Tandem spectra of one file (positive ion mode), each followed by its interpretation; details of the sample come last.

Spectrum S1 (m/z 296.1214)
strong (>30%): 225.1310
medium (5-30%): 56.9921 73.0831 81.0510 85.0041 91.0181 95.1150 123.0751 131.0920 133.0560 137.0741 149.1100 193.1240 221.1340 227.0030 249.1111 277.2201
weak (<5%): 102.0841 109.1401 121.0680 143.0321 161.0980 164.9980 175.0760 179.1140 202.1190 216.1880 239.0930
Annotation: Ion formula C17H18N3S+; adduct and structure open. This scan alone may not settle the call. Some main peaks are unassigned, so the spectrum may be mixed. Eluted at 9.8 min.

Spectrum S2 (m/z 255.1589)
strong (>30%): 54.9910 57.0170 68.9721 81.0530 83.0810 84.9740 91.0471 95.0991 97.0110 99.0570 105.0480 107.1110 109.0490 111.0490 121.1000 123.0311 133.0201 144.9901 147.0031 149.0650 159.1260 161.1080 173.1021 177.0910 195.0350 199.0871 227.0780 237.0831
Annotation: Not annotated. Eluted at 9.8 min.

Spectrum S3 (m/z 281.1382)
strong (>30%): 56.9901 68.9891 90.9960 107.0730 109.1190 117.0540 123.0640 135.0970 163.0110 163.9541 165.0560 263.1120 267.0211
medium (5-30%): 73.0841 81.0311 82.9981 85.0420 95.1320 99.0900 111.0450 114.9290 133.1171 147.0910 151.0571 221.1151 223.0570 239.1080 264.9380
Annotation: Ion formula probably C15H21O5+. Eluted at 9.8 min.

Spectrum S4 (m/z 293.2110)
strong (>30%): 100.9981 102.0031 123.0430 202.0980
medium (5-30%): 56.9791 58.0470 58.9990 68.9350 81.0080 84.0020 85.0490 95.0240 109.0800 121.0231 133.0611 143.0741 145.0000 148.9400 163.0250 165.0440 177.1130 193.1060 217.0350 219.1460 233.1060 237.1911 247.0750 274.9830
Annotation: Ion formula probably C18H29O3+. Some main peaks are unassigned, so the spectrum may be mixed. Eluted at 9.8 min.

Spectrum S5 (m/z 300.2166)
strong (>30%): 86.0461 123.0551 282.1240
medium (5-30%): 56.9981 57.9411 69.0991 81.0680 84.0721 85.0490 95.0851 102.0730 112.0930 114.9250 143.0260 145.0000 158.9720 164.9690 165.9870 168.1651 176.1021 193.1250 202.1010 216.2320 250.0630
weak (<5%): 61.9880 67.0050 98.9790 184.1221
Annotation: Ion formula probably C16H30NO4+. This scan alone may not settle the call. Some main peaks are unassigned, so the spectrum may be mixed. Eluted at 9.8 min.

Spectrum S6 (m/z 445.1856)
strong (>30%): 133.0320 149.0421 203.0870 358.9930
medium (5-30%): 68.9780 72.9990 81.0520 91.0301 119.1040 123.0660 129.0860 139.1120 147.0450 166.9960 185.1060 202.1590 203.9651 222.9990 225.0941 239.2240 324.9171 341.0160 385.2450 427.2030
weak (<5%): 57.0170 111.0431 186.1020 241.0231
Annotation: Likely siloxane background ion. This scan alone may not settle the call. (p = 0.93). Eluted at 9.8 min.

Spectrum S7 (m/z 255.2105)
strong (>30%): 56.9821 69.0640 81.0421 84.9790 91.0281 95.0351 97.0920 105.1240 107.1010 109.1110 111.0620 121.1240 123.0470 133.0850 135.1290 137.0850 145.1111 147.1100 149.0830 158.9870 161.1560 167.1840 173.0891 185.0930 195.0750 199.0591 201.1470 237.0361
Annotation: No annotation. Eluted at 9.8 min.

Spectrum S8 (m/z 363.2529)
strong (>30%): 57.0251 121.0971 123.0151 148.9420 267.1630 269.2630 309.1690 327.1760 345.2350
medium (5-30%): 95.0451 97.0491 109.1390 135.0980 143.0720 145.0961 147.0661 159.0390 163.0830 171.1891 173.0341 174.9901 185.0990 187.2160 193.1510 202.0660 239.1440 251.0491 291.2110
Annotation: Ion formula probably C22H35O4+. Some main peaks are unassigned, so the spectrum may be mixed. Eluted at 9.9 min.

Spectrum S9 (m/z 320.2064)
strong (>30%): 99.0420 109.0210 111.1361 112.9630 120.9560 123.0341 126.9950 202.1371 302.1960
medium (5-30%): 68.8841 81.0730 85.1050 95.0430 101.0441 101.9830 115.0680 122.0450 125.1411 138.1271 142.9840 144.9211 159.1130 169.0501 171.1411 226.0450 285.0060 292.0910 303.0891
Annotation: Ion formula probably C15H30NO6+. This ion alone may not settle the call. Some main peaks are unassigned, so the spectrum may be mixed. Eluted at 9.9 min.

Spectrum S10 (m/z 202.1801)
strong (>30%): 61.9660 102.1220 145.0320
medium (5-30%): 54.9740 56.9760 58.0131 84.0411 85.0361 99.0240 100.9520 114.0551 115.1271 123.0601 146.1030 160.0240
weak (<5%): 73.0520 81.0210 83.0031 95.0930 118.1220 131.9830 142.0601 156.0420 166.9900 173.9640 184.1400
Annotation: Ion formula probably C11H24NO2+. Some main peaks are unassigned, so the spectrum may be mixed. Eluted at 9.9 min.

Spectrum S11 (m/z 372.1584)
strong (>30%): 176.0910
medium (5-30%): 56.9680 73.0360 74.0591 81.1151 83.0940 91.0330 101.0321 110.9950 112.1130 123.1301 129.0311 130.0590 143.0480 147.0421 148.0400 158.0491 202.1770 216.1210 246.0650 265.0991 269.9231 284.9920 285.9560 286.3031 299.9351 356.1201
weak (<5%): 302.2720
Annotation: Ion formula C19H23ClN5O+; adduct and structure open. This scan alone may not settle the call. Some main peaks are unassigned, so the spectrum may be mixed. Eluted at 9.9 min.

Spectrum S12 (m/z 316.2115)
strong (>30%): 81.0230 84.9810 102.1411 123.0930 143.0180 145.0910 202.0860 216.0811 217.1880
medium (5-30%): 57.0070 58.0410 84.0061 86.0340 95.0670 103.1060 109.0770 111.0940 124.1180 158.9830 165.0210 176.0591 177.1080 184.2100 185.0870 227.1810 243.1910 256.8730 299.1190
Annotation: Ion formula C16H30NO5+; adduct and structure open. This scan alone may not settle the call. Some main peaks are unassigned, so the spectrum may be mixed. Eluted at 9.9 min.

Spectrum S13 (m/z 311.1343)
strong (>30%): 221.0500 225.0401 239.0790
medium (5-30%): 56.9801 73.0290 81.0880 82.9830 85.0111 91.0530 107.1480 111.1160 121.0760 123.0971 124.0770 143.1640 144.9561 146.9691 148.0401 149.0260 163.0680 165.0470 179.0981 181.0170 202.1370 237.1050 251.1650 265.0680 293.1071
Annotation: Likely siloxane background ion. This scan alone may not settle the call. (p = 0.93). Eluted at 9.9 min.

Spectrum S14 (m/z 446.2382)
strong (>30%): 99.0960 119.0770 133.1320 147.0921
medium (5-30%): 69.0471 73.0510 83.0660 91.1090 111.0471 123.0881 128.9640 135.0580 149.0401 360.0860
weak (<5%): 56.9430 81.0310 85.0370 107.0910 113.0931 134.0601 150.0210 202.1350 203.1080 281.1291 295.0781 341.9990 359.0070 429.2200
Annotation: Ion formula probably C21H36NO9+. This scan alone may not settle the call. Some main peaks are unassigned, so the spectrum may be mixed. Eluted at 9.9 min.

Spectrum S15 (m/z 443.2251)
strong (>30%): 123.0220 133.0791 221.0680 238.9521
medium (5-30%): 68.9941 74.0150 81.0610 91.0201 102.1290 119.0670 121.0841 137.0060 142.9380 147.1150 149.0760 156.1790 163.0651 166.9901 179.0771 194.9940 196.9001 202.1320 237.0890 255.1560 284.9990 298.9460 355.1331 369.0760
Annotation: Likely siloxane background ion. This scan alone may not settle the call. (p = 0.93). Eluted at 9.9 min.

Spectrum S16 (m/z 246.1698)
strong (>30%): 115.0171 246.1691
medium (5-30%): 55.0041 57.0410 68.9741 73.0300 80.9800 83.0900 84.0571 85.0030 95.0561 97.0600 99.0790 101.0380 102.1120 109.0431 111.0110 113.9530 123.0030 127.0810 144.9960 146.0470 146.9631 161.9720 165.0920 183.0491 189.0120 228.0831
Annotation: Ion formula probably C12H24NO4+. This scan alone may not settle the call. Eluted at 9.9 min.

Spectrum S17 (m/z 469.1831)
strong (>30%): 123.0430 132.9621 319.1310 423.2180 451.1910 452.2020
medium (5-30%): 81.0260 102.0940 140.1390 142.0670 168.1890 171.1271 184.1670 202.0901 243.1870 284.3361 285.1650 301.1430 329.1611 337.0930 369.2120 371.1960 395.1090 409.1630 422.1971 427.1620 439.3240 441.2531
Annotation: Ion formula probably C24H30NaO8+. Eluted at 9.9 min.

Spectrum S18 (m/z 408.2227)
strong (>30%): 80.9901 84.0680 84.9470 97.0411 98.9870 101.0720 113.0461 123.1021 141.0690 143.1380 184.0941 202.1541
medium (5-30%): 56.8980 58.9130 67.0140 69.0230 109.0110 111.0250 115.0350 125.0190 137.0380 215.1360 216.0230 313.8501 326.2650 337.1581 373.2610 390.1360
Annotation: Unknown. Eluted at 9.9 min.

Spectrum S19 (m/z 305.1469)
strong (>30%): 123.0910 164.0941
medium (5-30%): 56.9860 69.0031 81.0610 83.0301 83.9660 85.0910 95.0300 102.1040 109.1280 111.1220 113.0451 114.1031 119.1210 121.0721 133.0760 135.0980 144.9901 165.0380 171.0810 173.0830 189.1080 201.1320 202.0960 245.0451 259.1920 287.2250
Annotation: Ion formula probably C14H22N2NaO4+. This scan alone may not settle the call. (p = 0.89). Eluted at 9.9 min.
Peak formulas, by exact mass: m/z 202.0960 C11H15NaO2+• | m/z 164.0941 C9H12N2O+• | m/z 133.0760 C8H9N2+ | m/z 123.0910 C7H11N2+

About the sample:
Species: Homo sapiens
Instrument: Orbitrap Eclipse
Method: MS/MS in quadrupole linear ion trap
Material: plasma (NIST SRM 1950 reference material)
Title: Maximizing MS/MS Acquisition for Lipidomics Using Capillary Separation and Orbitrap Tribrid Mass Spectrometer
Keywords: lipidomics, nanoLC, tribrid instrument
